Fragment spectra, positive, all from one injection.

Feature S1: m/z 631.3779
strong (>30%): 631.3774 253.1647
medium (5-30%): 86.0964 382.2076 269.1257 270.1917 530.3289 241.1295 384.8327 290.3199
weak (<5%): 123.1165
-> Small ions: 123.1165 C9H15+, 86.0964 C5H12N+. RT 2.8 min.

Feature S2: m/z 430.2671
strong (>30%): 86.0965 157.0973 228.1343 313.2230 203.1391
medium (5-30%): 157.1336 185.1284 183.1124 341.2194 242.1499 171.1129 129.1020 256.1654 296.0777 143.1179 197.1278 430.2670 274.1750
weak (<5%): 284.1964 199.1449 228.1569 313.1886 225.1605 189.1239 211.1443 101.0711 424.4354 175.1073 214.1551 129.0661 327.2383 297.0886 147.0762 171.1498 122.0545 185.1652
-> Small ions: 171.1129 C8H15N2O2+, 157.1336 C8H17N2O+, 157.0973 C7H13N2O2+, 143.1179 C7H15N2O+, 86.0965 C5H12N+. RT 2.8 min.

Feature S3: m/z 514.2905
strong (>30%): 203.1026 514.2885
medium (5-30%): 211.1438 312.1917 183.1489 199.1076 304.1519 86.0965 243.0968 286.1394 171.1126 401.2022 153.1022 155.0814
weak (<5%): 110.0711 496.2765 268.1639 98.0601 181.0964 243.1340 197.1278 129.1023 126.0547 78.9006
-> Small ions: 155.0814 C7H11N2O2+, 153.1022 C8H13N2O+, 86.0965 C5H12N+. RT 2.8 min.

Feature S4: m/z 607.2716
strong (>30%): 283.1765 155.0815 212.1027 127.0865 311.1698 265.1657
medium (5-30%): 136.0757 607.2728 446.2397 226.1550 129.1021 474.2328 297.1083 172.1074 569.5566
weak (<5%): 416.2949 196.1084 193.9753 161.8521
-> Small ions: 155.0815 C7H11N2O2+, 136.0757 C8H10NO+, 129.1021 C6H13N2O+, 127.0865 C6H11N2O+. RT 2.9 min.

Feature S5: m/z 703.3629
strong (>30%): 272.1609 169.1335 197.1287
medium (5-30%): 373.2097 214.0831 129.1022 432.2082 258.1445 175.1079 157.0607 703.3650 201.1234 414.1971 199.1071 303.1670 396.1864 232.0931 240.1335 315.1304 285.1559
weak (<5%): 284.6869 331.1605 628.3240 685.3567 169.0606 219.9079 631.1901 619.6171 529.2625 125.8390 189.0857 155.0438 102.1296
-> Small ions: 169.1335 C9H17N2O+, 157.0607 C6H9N2O3+, 129.1022 C6H13N2O+. RT 2.9 min.

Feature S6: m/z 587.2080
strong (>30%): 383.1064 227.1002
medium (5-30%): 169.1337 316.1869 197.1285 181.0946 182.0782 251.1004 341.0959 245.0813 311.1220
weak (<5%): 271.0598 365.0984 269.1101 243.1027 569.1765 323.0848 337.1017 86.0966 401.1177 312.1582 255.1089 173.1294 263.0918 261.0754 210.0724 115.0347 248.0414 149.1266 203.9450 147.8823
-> Candidate ion formulas, none certain: C25H35N2O14+ (100% of fragment height). Assuming C25H35N2O14+: fragment formulas: 365.0984 C16H17N2O8+, 271.0598 C15H11O5+, 245.0813 C14H13O4+, 197.1285 C10H17N2O2+, 169.1337 C9H17N2O+. RT 3.0 min.

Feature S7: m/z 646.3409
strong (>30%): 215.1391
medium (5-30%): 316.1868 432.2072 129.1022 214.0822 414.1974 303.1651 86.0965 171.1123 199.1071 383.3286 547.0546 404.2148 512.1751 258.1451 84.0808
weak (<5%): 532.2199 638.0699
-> Small ions: 129.1022 C6H13N2O+, 86.0965 C5H12N+, 84.0808 C5H10N+. RT 3.0 min.

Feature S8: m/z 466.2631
strong (>30%): 466.2636 [C20H37N5NaO6+ (precursor)] 395.2266 [C17H32N4NaO5+]
medium (5-30%): 296.1580 [C12H23N3NaO4+] 349.2211 [C16H30N4NaO3+]
weak (<5%): 250.1526 [C11H21N3NaO2+] 197.0896 [C7H14N2NaO3+] 282.1415 377.2152 [C17H30N4NaO4+] 278.1486 140.0676 431.2260 127.0697 394.2434 277.1645 335.1990 105.8878 86.0964 239.2127 157.0989 149.0090 120.0807
-> Likely formula C20H37N5O6 ([M+Na]+, ion C20H37N5NaO6+). Another ion of the same compound would help confirm this. RT 3.0 min.

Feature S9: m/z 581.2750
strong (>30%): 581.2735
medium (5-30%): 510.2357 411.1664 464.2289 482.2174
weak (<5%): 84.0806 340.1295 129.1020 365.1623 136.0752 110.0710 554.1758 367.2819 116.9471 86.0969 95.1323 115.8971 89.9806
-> Small ions: 129.1020 C6H13N2O+, 110.0710 C5H8N3+, 86.0969 C5H12N+, 84.0806 C5H10N+. Candidate ion formulas, none certain: C27H42N4O8P+ (79% of fragment height). RT 3.0 min.

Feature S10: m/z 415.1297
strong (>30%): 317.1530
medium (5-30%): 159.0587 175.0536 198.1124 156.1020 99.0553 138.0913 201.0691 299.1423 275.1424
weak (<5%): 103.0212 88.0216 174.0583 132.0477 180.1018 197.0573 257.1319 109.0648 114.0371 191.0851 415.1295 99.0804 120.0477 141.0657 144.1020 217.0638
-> Mass differences fit H3PO4 to 317.1530. Small ions: 156.1020 C8H14NO2+, 138.0913 C8H12NO+, 99.0553 C4H7N2O+. Candidate ion formulas, none certain: C16H28KN2O6S+ (100% of fragment height). RT 3.1 min.

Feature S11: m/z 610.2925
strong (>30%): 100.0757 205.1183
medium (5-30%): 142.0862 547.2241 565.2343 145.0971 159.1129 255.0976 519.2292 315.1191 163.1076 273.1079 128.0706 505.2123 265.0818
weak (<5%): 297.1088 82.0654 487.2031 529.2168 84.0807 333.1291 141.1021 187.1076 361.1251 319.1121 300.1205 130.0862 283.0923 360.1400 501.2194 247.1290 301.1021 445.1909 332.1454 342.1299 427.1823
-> Mass differences fit C2H7N to 565.2343, C3H9NO2 to 519.2292. Small ions: 163.1076 C6H15N2O3+, 159.1129 C7H15N2O2+, 145.0971 C6H13N2O2+, 142.0862 C7H12NO2+, 128.0706 C6H10NO2+, 100.0757 C5H10NO+. RT 3.1 min.

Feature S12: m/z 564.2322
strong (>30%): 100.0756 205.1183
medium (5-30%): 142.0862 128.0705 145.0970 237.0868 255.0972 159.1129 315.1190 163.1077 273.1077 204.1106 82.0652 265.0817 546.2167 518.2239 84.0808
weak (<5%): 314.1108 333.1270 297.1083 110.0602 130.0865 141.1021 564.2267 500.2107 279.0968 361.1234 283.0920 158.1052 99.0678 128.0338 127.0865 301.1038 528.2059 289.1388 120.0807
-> Small ions: 163.1077 C6H15N2O3+, 159.1129 C7H15N2O2+, 145.0970 C6H13N2O2+, 142.0862 C7H12NO2+, 128.0705 C6H10NO2+, 100.0756 C5H10NO+, 84.0808 C5H10N+, 82.0652 C5H8N+. RT 3.1 min.

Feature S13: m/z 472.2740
strong (>30%): 472.2780 [C21H38N5O7+ (precursor)] 155.0815 [C7H11N2O2+] 86.0966 [C5H12N+] 169.0969 [C8H13N2O2+] 268.1657 [C13H22N3O3+] 254.1493 [C12H20N3O3+] 171.1129 [C8H15N2O2+] 359.1934 [C15H27N4O6+] 373.2090 [C16H29N4O6+]
medium (5-30%): 270.1453 [C12H20N3O4+] 199.1077 [C9H15N2O3+] 341.1807 [C15H25N4O5+] 339.2397 [C17H31N4O3+] 169.1333 [C9H17N2O+] 367.2352 141.1023 [C7H13N2O+] 197.1283 [C10H17N2O2+] 183.1490 [C10H19N2O+] 115.0868 [C5H11N2O+] 226.1549 [C11H20N3O2+] 129.1020 [C6H13N2O+] 240.1703 [C12H22N3O2+] 143.0809 [C6H11N2O2+] 240.1347 [C11H18N3O3+] 211.1440 [C11H19N2O2+] 252.1342 [C12H18N3O3+] 127.0863 [C6H11N2O+] 143.1181 [C7H15N2O+] 371.2276 [C17H31N4O5+] 205.1184 [C8H17N2O4+] 157.0968 [C7H13N2O2+] 323.1716 [C15H23N4O4+] 173.1271 391.0440 98.0606 [C5H8NO+] 132.1019 [C6H14NO2+]
-> Likely formula C21H37N5O7 ([M+H]+, ion C21H38N5O7+). Likely class: Polypeptides. RT 3.1 min.

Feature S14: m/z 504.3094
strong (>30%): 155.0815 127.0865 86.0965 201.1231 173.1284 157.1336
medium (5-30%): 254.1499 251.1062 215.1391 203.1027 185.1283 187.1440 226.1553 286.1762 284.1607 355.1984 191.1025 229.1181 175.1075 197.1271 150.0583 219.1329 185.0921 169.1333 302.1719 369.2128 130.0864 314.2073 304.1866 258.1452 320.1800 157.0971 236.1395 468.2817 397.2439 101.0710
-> Small ions: 173.1284 C8H17N2O2+, 157.1336 C8H17N2O+, 157.0971 C7H13N2O2+, 155.0815 C7H11N2O2+, 130.0864 C6H12NO2+, 127.0865 C6H11N2O+, 101.0710 C4H9N2O+, 86.0965 C5H12N+. RT 3.2 min.

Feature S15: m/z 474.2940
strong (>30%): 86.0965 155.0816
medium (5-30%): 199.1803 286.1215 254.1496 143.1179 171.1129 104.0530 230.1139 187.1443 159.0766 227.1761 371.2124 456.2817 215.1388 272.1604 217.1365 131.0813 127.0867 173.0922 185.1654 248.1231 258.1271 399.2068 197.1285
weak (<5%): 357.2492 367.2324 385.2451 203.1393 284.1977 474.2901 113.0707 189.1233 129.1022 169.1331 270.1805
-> Small ions: 173.0922 C7H13N2O3+, 171.1129 C8H15N2O2+, 159.0766 C6H11N2O3+, 155.0816 C7H11N2O2+, 143.1179 C7H15N2O+, 131.0813 C5H11N2O2+, 127.0867 C6H11N2O+, 86.0965 C5H12N+. RT 3.2 min.

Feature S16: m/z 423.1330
strong (>30%): 229.0972 405.1226 [C18H21N4O5S+]
medium (5-30%): 247.1075 [C13H15N2O3+] 344.1059 [C17H18N3O3S+] 205.0969 [C11H13N2O2+] 387.1127 [C18H19N4O4S+] 217.0966 [C12H13N2O2+] 211.1073 [C10H15N2O3+] 203.1178 [C12H15N2O+] 375.1114 [C17H19N4O4S+] 120.0807 [C8H10N+] 203.0811 [C11H11N2O2+] 173.1282 [C8H17N2O2+] 249.1257 201.1017 [C12H13N2O+] 223.1077 [C11H15N2O3+]
weak (<5%): 193.0983 278.0622 186.0913 [C12H12NO+] 219.0767 [C11H11N2O3+] 150.0587 86.0964 124.0756 325.1203 406.1070 343.1299 275.1359 360.0652 202.1098 231.1131 201.1208 230.0820 213.0656 191.1193 175.1228 358.0863
-> Ion formula probably C18H23N4O6S+. RT 3.3 min.

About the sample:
Sample origin: Escherichia coli
Acquired on: Q Exactive
Preparation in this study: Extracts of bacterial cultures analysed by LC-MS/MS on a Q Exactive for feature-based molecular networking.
Sample: strain: Nissle
Study: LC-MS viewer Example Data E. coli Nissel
Tags: LC-MS viewer, Feature-based Molecular Networking, Metabolomics, Test Data, KO Mutant, E. coli Nissel
Repository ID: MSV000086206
